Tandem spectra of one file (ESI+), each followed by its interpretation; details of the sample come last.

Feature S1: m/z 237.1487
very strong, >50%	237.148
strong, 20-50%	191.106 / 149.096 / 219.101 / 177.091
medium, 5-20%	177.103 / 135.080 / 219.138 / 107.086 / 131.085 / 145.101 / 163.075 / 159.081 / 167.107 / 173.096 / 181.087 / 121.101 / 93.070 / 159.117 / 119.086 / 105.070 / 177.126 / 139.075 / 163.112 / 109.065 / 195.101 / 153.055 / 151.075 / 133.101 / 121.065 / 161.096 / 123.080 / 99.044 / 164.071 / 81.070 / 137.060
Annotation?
Ion C14H21O3+, likely [M+H]+ of C14H20O3; structure open. Retention time: 5.7 min.
Peak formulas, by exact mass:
81.070 C6H9+
93.070 C7H9+
99.044 C5H7O2+
105.070 C8H9+
107.086 C8H11+
109.065 C7H9O+
119.086 C9H11+
121.065 C8H9O+
121.101 C9H13+
123.080 C8H11O+
131.085 C10H11+
133.101 C10H13+
135.080 C9H11O+
137.060 C8H9O2+
139.075 C8H11O2+
145.101 C11H13+
149.096 C10H13O+
151.075 C9H11O2+
153.055 C8H9O3+
159.081 C11H11O+
159.117 C12H15+
161.096 C11H13O+
163.075 C10H11O2+
163.112 C11H15O+
167.107 C10H15O2+
173.096 C12H13O+
177.091 C11H13O2+
181.087 C10H13O3+
191.106 C12H15O2+
195.101 C11H15O3+
219.138 C14H19O2+
237.148 precursor

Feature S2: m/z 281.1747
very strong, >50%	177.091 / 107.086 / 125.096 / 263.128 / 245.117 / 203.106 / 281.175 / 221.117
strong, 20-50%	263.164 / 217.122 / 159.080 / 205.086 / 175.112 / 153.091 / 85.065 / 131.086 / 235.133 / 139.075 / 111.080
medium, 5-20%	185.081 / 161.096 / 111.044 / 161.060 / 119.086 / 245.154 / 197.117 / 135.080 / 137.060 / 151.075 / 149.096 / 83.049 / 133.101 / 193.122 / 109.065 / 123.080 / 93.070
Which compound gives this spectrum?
Ion C16H25O4+, likely [M+H]+ of C16H24O4; structure open. Retention time: 5.8 min.
Peak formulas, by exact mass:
83.049 C5H7O+
85.065 C5H9O+
93.070 C7H9+
107.086 C8H11+
109.065 C7H9O+
111.044 C6H7O2+
111.080 C7H11O+
119.086 C9H11+
123.080 C8H11O+
125.096 C8H13O+
131.086 C10H11+
133.101 C10H13+
135.080 C9H11O+
137.060 C8H9O2+
139.075 C8H11O2+
149.096 C10H13O+
151.075 C9H11O2+
153.091 C9H13O2+
161.096 C11H13O+
175.112 C12H15O+
177.091 C11H13O2+
185.081 C9H13O4+
193.122 C12H17O2+
197.117 C11H17O3+
203.106 C13H15O2+
217.122 C14H17O2+
221.117 C13H17O3+
235.133 C14H19O3+
245.154 C16H21O2+
263.164 C16H23O3+
281.175 precursor

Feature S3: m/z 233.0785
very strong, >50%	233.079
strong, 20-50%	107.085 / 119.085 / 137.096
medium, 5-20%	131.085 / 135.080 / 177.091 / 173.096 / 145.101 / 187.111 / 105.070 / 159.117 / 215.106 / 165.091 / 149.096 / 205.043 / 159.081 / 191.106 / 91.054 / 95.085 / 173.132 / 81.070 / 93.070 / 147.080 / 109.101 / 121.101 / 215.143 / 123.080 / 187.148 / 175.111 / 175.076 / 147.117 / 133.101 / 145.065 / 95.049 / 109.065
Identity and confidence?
Ion formula probably C11H14NaO4+. Retention time: 5.8 min.
Peak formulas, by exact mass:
81.070 C6H9+
91.054 C7H7+
93.070 C7H9+
95.049 C6H7O+
95.085 C7H11+
105.070 C8H9+
107.085 C8H11+
109.065 C7H9O+
109.101 C8H13+
119.085 C9H11+
121.101 C9H13+
123.080 C8H11O+
131.085 C10H11+
135.080 C9H11O+
137.096 C9H13O+
145.065 C10H9O+
147.080 C10H11O+
149.096 C10H13O+
159.081 C11H11O+
165.091 C10H13O2+
175.076 C11H11O2+
233.079 precursor

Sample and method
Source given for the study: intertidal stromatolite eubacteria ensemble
Acquired on: Q Exactive
Run details: site: S9; material: pool water (dissolved organic matter); setting: marine water; extract: methanol (100%); method: C18 reverse phase, positive ESI, Q Exactive
Dataset: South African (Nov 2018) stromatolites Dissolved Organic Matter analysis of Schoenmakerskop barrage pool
